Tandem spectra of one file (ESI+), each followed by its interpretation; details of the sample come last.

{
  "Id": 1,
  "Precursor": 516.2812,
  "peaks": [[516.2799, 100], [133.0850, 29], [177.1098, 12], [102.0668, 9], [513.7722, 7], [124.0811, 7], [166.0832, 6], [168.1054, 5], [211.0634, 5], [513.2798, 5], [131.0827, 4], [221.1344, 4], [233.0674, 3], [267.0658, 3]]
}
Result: Not annotated. Retention 2.8 min.

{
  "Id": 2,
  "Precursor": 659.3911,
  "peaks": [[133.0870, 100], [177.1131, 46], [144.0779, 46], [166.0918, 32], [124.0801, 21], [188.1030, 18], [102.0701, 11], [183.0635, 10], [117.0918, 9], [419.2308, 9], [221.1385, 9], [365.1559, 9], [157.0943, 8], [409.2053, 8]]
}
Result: Fragments with one fitting formula: 117.0918 C6H13O2+. Retention 2.9 min.

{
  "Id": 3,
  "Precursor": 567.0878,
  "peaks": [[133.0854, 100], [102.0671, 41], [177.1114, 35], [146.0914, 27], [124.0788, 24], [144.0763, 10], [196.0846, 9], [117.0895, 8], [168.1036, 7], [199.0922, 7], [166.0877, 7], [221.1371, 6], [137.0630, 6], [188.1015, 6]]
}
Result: Formula candidates: C27H18F3N4O5S+ 0.13. Retention 3.1 min.

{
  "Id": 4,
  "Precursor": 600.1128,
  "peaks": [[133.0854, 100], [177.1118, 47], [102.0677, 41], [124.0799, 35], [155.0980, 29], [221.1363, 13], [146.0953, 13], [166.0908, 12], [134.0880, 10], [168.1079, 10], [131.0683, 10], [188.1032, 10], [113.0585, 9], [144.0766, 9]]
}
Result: No confident match or formula. Retention 3.2 min.

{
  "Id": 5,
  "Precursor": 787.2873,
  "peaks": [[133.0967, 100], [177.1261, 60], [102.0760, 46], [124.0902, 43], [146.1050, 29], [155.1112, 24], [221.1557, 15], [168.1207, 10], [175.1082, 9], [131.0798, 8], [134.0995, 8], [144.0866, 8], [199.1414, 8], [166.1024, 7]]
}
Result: Fragments with one fitting formula: 131.0798 C5H11N2O2+. Retention 3.3 min.

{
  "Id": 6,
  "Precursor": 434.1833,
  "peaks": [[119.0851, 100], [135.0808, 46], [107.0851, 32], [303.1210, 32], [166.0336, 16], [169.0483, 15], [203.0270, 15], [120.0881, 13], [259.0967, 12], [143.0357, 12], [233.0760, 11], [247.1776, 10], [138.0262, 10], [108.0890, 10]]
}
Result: Fragments with one fitting formula: 119.0851 C9H11+, 107.0851 C8H11+. Retention 5.0 min.

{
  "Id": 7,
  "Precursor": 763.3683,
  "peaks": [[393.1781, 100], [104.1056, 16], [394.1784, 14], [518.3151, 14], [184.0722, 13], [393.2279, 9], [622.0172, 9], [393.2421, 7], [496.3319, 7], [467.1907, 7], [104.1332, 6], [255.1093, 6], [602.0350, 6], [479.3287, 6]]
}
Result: Ion formula probably C38H62NaO10P2+. Another ion of the same compound would help confirm this. Retention 5.9 min.
Assigned peaks: 255.1093 C11H21NaO3P+

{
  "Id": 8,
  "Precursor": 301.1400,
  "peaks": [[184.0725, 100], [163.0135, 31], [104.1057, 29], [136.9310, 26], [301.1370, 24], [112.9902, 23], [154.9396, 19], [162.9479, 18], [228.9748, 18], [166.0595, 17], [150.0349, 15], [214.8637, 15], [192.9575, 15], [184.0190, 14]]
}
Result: Fragments with one fitting formula: 104.1057 C5H14NO+. Commonly read as 104.1057 (choline), though other structures fit. Retention 6.8 min.

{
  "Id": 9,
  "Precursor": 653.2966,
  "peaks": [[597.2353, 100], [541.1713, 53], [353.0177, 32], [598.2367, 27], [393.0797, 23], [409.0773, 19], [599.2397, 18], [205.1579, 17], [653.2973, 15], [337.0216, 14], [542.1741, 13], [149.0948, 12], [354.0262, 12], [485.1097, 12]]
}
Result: Neutral losses: C4H8 to 597.2353. Retention 9.4 min.

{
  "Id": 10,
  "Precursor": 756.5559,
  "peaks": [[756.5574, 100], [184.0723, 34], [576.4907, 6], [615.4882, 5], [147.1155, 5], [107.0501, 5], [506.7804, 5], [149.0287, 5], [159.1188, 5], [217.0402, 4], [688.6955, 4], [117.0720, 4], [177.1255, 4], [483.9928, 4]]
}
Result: Likely formula C42H78NO8P ([M+H]+, ion C42H79NO8P+). A better scan would help confirm this. Retention 10.5 min.
Assigned peaks: 756.5574 precursor | 615.4882 C39H68O3P+ | 184.0723 C5H15NO4P+ | 177.1255 C12H17O+ | 147.1155 C11H15+ | 107.0501 C7H7O+

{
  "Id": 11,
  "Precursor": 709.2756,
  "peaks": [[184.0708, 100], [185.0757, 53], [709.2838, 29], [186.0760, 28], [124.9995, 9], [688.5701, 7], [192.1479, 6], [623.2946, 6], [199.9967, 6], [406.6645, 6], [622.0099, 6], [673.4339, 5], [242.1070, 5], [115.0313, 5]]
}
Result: Not annotated. Retention 10.9 min.

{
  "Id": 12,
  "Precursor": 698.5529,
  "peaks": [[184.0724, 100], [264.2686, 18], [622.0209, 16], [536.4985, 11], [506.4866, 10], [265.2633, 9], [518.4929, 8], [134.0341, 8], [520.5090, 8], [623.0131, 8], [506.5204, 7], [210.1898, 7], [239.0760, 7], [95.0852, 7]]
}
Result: Neutral losses: C6H10O5 to 536.4985. Fragments with one fitting formula: 95.0852 C7H11+. Retention 11.0 min.

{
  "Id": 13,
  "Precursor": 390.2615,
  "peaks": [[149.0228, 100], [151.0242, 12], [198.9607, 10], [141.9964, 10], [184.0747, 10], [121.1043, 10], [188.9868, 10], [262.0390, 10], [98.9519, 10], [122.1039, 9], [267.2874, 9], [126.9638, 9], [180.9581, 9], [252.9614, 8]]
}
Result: Ion formula probably C23H36NO4+. Retention 11.1 min.
Assigned peaks: 184.0747 C12H10NO+ | 149.0228 C8H5O3+

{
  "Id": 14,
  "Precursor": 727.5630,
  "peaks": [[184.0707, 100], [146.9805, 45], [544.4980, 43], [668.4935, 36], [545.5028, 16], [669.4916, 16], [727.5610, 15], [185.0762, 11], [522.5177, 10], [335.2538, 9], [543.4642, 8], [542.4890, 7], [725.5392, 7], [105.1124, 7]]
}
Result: The ion is C39H81N2NaO6P+. Retention 11.2 min.
Assigned peaks: 727.5610 precursor | 669.4916 C35H71N2NaO6P+ (C4H10 lost) | 668.4935 C36H72NNaO6P+ (C3H9N lost)

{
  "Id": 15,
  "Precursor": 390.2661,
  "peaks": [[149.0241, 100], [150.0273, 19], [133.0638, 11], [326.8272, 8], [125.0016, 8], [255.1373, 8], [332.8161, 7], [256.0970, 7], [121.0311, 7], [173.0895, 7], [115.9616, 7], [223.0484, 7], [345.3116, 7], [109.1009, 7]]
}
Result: Ion formula probably C23H36NO4+. A better scan would help confirm this. Retention 11.2 min.
Assigned peaks: 149.0241 C8H5O3+ | 133.0638 C9H9O+ | 109.1009 C8H13+

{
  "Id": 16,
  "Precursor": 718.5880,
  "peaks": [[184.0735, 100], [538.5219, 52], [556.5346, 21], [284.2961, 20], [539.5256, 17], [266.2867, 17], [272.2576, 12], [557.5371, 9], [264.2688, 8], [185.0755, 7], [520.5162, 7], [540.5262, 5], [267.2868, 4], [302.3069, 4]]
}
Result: Neutral losses: C6H10O5 to 556.5346, C6H12O6 to 538.5219. Retention 11.3 min.

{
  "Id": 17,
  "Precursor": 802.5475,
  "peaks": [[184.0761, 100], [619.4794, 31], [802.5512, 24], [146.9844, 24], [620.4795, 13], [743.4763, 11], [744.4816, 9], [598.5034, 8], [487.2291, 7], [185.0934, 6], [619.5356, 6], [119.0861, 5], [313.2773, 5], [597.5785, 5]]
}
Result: Neutral losses: C3H9N to 743.4763. Fragments with one fitting formula: 119.0861 C9H11+. Retention 11.6 min.

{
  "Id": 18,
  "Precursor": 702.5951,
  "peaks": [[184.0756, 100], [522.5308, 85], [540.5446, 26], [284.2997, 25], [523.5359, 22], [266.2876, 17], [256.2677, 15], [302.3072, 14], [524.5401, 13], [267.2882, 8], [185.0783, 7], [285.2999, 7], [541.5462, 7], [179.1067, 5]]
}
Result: Neutral losses: C6H10O5 to 540.5446, C6H12O6 to 522.5308. Retention 11.7 min.

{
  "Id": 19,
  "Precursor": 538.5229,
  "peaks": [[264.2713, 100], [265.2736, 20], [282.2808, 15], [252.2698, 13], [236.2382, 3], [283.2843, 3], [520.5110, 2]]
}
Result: The ion is C34H68NO3+. Much of the strong signal is not assigned to this ion. Retention 12.8 min.

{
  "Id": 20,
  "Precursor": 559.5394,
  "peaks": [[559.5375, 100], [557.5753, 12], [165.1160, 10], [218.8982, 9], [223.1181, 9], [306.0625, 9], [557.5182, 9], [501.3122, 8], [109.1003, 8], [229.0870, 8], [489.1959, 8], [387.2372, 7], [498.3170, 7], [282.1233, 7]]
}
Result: Ion formula probably C33H71N2O4+. Another ion of the same compound would help confirm this. Retention 13.2 min.

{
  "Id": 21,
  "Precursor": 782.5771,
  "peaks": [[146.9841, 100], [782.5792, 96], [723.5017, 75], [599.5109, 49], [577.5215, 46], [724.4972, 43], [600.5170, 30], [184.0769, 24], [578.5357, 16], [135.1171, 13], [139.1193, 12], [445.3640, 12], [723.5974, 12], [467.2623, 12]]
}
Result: Neutral losses: C3H9N to 723.5017. Fragments with one fitting formula: 135.1171 C10H15+. Retention 16.2 min.

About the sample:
Organism: Homo sapiens
Mass spectrometer: maXis
Material: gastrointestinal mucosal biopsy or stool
Method: organic extract, maXis
Study: Human dataset
Keywords: Human, Gastrointestinal tract
